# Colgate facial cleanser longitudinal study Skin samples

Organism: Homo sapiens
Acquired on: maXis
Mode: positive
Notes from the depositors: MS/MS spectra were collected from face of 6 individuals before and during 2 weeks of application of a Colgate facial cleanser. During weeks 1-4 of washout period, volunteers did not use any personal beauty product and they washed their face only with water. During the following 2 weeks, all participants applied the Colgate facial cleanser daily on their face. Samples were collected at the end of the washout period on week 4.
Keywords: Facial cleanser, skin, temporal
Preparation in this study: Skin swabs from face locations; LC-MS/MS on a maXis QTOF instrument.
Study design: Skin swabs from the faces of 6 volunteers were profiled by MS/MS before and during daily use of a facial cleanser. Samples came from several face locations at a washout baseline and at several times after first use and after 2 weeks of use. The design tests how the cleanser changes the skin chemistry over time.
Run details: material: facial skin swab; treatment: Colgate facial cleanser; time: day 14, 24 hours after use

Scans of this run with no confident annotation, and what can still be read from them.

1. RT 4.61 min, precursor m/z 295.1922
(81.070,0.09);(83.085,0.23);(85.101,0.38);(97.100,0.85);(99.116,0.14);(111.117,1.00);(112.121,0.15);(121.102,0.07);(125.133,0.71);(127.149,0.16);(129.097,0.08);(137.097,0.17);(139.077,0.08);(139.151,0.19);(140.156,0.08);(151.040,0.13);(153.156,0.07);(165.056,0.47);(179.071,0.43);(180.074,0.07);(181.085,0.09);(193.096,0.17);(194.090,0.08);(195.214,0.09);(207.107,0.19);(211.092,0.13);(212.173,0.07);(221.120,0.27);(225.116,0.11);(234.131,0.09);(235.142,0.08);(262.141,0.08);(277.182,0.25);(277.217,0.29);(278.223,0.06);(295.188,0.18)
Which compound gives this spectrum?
Mass differences fit H2O to 277.182. Ion formula probably C14H31O4S+. Confidence 0.87.
Chance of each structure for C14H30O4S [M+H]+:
- sodium-tetradecyl-sulfate, CCCCC(CC)CCC(CC(C)C)OS(=O)(=O)O: 0.32
- 6-hydroxytetradecane-4-sulfonic acid, CCCCCCCCC(O)CC(CCC)S(=O)(=O)O: 0.04
- 5-hydroxytetradecane-7-sulfonic acid, CCCCCCCC(CC(O)CCCC)S(=O)(=O)O: 0.04
- not listed: 0.60

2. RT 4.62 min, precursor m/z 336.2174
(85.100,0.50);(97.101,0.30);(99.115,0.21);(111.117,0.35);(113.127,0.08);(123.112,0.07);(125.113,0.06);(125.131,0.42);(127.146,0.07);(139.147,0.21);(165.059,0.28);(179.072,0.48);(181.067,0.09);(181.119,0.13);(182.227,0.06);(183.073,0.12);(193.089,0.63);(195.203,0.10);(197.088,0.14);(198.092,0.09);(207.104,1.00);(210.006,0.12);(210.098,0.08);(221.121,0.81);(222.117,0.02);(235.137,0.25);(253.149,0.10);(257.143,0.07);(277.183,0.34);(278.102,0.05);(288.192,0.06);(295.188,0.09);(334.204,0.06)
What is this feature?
Small ions: 125.131 C9H17+, 111.117 C8H15+, 99.115 C7H15+, 97.101 C7H13+, 85.100 C6H13+.

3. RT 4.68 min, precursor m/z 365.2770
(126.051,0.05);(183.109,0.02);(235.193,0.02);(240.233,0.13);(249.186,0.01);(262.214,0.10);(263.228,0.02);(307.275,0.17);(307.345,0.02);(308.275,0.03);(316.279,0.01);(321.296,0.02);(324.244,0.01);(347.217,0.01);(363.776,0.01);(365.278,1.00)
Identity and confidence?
[M+Na]+ of C19H38N2O3; probably Lauramidopropyl betaine, CCCCCCCCCCCC(=O)NCCC[N+](C)(C)CC(=O)[O-] or a near isomer. A better scan would help confirm this. Confidence 0.88.
Chance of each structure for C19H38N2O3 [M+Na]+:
- Lauramidopropyl betaine, CCCCCCCCCCCC(=O)NCCC[N+](C)(C)CC(=O)[O-]: 0.88
- not listed: 0.12

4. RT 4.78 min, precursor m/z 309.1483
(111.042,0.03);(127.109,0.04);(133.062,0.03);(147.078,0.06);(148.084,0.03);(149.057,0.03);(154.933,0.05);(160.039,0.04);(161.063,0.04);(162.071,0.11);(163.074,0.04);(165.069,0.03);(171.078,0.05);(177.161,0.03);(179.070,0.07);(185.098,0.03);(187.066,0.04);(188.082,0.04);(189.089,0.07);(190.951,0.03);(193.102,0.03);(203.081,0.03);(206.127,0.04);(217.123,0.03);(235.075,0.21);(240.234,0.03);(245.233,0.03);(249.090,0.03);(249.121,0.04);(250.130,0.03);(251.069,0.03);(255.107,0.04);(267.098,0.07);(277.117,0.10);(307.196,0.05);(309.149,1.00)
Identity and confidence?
Ion formula probably C20H21O3+.

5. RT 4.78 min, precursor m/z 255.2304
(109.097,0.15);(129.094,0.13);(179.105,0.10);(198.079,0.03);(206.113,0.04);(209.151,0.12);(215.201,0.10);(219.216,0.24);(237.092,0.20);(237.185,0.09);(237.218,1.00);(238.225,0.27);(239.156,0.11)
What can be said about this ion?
Ion C16H31O2+, likely [M+H]+ of C16H30O2; structure open.

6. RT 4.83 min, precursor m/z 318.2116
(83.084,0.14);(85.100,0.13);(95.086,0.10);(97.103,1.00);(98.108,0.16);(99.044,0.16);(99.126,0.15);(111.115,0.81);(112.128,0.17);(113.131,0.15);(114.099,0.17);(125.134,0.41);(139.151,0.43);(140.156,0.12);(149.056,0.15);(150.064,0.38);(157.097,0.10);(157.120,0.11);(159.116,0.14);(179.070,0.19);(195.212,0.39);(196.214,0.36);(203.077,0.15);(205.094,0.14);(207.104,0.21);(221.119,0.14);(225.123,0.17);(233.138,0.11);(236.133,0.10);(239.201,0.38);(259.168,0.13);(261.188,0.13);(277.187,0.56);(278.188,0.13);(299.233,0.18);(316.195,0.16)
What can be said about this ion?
Ion formula probably C16H32NO3S+. A better scan would help confirm this. Some main peaks are unassigned, so the spectrum may be mixed.

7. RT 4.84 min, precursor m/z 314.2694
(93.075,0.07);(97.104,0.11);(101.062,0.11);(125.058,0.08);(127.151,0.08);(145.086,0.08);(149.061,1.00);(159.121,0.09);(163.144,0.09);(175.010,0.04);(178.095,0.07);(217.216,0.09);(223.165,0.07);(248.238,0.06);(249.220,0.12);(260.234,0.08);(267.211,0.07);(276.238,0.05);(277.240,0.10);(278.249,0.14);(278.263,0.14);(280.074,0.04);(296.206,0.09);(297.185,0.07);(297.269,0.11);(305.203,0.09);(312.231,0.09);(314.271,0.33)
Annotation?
Mass differences fit 2 H2O to 278.249. Ion formula probably C18H36NO3+.

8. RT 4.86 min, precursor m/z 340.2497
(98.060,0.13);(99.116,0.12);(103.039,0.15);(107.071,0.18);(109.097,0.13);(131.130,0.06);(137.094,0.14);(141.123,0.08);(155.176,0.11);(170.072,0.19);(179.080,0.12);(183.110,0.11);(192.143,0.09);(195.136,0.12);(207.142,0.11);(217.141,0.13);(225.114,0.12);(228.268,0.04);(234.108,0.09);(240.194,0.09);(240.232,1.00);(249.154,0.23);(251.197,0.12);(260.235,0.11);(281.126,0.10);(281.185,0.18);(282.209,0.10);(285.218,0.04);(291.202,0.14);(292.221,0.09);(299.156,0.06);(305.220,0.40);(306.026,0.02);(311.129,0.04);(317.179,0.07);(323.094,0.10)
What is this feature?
Small ions: 103.039 C4H7O3+, 99.116 C7H15+.

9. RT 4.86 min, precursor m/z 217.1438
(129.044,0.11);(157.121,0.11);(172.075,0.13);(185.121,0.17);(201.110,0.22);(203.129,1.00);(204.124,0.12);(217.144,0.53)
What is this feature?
Ion C11H21O4+, likely [M+H]+ of C11H20O4; structure open. A better scan would help confirm this. Confidence 0.92.
Chance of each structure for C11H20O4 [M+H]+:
- Dimethyl azelate, COC(=O)CCCCCCCC(=O)OC: 0.37
- Undecanedioic acid, O=C(O)CCCCCCCCCC(=O)O: 0.05
- 10-Methoxy-10-oxodecanoic acid, COC(=O)CCCCCCCCC(=O)O: 0.04
- not listed: 0.54

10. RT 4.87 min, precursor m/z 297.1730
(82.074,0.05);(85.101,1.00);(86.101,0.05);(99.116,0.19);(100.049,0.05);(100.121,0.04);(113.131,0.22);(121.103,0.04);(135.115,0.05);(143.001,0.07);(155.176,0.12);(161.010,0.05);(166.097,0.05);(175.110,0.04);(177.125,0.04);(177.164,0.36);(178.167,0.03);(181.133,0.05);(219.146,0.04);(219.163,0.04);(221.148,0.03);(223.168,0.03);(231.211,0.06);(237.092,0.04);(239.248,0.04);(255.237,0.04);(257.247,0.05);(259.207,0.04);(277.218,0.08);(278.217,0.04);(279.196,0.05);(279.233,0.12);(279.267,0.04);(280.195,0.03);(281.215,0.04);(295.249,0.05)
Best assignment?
Small ions: 113.131 C8H17+, 99.116 C7H15+, 85.101 C6H13+.

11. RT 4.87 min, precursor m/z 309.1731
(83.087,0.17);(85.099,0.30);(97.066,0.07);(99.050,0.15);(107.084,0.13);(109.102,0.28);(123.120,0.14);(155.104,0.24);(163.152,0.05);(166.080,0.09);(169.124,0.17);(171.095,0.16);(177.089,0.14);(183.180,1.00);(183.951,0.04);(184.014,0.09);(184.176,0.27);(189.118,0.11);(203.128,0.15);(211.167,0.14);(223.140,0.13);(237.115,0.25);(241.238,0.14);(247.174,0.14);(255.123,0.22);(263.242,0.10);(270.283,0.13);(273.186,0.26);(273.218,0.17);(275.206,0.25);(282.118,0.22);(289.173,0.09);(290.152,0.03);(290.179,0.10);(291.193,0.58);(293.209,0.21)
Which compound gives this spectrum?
Ion formula C14H29O5S+; adduct and structure open. A better scan would help confirm this. Some main peaks are unassigned, so the spectrum may be mixed.

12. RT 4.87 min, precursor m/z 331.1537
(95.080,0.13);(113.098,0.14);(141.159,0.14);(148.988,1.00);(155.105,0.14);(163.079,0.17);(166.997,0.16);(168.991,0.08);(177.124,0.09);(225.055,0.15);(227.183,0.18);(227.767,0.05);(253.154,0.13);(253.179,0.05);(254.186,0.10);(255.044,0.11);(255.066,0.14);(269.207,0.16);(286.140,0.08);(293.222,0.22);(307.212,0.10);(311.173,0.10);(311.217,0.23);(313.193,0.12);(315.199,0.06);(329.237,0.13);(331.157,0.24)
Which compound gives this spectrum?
Ion formula probably C14H28NaO5S+. A better scan would help confirm this.

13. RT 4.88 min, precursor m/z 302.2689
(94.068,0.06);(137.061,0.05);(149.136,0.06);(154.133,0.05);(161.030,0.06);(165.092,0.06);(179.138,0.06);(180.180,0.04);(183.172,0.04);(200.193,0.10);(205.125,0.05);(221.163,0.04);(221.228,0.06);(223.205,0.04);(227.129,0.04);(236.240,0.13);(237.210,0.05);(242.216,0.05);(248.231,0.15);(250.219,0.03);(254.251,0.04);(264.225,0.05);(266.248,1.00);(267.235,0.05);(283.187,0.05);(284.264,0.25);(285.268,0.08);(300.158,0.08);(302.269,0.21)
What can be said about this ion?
Mass differences fit 2 H2O to 266.248. Ion formula probably C17H36NO3+. Confidence 0.72.
Chance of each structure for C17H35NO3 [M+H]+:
- 2-dodecyl-5-(hydroxymethyl)pyrrolidine-3,4-diol, CCCCCCCCCCCCC1NC(CO)C(O)C1O: 0.09
- 2-(1-hydroxytridecyl)pyrrolidine-3,4-diol, CCCCCCCCCCCCC(O)C1NCC(O)C1O: 0.07
- 2-(hydroxymethyl)-6-undecylpiperidine-3,4-diol, CCCCCCCCCCCC1CC(O)C(O)C(CO)N1: 0.06
- 2-dodecylpiperidine-3,4,5-triol, CCCCCCCCCCCCC1NCC(O)C(O)C1O: 0.05
- not listed: 0.73

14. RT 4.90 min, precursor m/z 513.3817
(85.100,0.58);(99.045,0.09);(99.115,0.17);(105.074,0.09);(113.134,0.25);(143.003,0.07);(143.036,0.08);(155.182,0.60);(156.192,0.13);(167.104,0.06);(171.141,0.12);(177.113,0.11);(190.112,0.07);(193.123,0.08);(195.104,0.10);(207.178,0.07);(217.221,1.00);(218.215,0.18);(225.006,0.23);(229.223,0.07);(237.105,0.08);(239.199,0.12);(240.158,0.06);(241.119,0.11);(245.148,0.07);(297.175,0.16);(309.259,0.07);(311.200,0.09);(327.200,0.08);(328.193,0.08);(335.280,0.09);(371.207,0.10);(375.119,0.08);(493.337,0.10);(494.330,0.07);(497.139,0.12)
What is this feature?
Small ions: 113.134 C8H17+, 99.045 C5H7O2+, 85.100 C6H13+.

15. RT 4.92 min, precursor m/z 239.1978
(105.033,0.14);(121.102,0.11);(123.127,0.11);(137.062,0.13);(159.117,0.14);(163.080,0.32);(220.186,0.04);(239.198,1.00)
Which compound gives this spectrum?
No confident match or formula.

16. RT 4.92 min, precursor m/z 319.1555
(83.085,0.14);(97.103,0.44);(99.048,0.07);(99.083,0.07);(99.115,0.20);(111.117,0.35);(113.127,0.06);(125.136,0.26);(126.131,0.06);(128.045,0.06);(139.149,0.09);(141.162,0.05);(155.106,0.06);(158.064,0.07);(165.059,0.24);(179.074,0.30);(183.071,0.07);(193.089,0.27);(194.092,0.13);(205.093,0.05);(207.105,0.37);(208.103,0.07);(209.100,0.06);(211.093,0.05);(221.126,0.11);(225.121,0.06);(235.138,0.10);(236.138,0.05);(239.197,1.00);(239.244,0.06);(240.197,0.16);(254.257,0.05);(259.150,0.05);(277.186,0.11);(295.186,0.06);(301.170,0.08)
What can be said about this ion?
Mass differences fit SO3 to 239.197. Small ions: 139.149 C10H19+, 111.117 C8H15+, 83.085 C6H11+.
